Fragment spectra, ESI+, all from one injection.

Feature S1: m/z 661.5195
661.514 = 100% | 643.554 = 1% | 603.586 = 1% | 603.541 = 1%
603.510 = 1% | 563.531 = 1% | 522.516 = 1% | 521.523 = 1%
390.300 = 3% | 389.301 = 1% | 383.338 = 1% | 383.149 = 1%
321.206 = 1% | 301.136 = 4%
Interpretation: Best ion formula, uncertain: C39H74KO5+. This ion alone may not settle the call. It comes off at 8.5 min.

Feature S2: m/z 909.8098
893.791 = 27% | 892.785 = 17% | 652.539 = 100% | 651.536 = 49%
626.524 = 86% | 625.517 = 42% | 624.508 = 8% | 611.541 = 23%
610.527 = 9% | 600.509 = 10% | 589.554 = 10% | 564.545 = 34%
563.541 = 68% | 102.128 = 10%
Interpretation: Neutral losses: NH3 to 892.785. Best ion formula, uncertain: C59H106NO5+. It comes off at 10.7 min.

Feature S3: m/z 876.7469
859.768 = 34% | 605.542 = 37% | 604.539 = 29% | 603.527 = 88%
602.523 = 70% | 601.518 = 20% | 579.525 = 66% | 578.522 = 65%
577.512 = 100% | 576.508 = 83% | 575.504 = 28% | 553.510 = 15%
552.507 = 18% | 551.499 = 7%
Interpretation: Best ion formula, uncertain: C55H99NNaO5+. This ion alone may not settle the call. Confidence 0.57. It comes off at 10.4 min.

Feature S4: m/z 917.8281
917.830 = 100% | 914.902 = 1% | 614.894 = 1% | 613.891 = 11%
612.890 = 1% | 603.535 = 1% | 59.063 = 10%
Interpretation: The ion is C57H109N2O6+. This ion alone may not settle the call. It comes off at 10.6 min.

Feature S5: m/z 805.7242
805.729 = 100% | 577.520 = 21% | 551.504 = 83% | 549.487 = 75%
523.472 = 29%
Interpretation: Best ion formula, uncertain: C51H97O6+. It comes off at 10.3 min.

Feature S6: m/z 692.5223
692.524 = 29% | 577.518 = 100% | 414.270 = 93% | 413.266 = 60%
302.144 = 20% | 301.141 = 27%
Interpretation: Best ion formula, uncertain: C37H75NO8P+. Confidence 0.82. It comes off at 9.8 min.

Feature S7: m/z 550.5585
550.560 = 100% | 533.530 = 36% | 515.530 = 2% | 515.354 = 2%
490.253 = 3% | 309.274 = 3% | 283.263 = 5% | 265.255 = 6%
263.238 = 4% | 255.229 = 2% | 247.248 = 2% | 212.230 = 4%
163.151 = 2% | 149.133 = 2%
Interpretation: Neutral losses: NH3 to 533.530. Formula candidates: C36H72NO2+, score 0.64. It comes off at 9.7 min.

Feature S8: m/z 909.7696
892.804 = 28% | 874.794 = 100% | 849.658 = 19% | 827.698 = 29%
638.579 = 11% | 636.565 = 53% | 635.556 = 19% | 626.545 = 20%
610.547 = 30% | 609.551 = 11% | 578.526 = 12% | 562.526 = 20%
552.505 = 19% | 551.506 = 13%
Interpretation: Best ion formula, uncertain: C58H102NO6+. What was isolated is the M+1 isotope of that ion. It comes off at 10.1 min.

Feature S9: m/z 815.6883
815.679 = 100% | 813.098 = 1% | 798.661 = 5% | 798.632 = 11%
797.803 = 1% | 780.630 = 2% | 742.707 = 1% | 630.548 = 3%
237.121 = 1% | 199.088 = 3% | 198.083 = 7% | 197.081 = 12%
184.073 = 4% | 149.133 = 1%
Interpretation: Neutral losses: NH3 to 798.661. Small ions: 149.133 C11H17+. It comes off at 9.5 min.

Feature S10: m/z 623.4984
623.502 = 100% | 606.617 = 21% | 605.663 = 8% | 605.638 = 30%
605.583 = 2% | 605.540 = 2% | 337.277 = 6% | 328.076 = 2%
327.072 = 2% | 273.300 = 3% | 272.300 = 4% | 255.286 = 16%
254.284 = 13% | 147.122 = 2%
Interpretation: Likely inorganic or metal-containing ion. This scan alone may not settle the call. Confidence 0.71. It comes off at 9.2 min.

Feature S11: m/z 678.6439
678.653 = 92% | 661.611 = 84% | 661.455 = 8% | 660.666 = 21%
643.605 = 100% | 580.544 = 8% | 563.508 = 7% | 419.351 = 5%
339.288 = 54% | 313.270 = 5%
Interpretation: Neutral losses: H2O + NH3 to 643.605. Formula candidates: C43H84NO4+, score 0.47. It comes off at 9.0 min.

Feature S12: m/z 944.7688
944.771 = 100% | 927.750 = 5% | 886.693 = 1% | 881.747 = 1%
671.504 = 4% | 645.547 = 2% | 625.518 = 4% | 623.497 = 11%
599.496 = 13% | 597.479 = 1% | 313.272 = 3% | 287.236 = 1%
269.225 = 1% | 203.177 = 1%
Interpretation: The ion is C61H102NO6+. This scan alone may not settle the call. It comes off at 10.0 min.

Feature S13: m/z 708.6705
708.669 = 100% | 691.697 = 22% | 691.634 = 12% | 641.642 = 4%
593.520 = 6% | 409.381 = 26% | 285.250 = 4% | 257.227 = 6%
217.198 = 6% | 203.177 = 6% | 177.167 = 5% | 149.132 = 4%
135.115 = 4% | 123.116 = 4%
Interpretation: Best ion formula, uncertain: C48H86NO2+. This scan alone may not settle the call. It comes off at 10.2 min.

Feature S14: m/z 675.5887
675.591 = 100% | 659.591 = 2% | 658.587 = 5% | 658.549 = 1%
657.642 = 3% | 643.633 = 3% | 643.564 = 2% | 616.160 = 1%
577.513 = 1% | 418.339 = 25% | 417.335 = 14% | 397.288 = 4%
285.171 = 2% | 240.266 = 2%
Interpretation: Formula candidates: C38H79N2O7+, score 0.10. It comes off at 8.7 min.

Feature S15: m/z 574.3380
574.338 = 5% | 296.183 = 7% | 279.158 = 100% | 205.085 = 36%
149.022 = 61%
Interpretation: [2M+NH4]+ of C16H22O4; a weak lead is Dibutyl phthalate, CCCCOC(=O)c1ccccc1C(=O)OCCCC or something close to it. This ion alone may not settle the call. Confidence 0.50. It comes off at 8.5 min.

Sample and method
Sample origin: Mus musculus
Treatment: palmitate + oleate
Method: QTOF positive mode
Genotype: wild type
Material: macrophages
Project: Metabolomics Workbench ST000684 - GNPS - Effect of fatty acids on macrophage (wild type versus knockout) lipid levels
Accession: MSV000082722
